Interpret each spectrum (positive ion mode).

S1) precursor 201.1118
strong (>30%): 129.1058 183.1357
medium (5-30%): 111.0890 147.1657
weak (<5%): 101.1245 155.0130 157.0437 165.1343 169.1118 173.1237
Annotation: Best ion formula, uncertain: C10H17O4+. A better scan would help confirm this. Much of the strong signal is not assigned to this ion. Eluted at 6.6 min.

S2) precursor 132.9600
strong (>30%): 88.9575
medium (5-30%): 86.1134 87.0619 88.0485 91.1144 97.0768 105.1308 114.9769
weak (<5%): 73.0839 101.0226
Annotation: Reads as inorganic or metal-containing ion. A better scan would help confirm this. Confidence 0.78. Eluted at 6.6 min.

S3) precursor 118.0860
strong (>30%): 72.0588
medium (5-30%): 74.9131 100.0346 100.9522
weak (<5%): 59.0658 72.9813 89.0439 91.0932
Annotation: Best ion formula, uncertain: C5H12NO2+. A better scan would help confirm this. Much of the strong signal is not assigned to this ion. Eluted at 6.6 min.

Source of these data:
Mass spectrometer: LTQ Orbitrap Velos (Thermo Scientific)
Preparation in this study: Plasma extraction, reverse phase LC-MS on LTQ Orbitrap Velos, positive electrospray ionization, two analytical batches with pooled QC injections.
Run type: pooled QC
Data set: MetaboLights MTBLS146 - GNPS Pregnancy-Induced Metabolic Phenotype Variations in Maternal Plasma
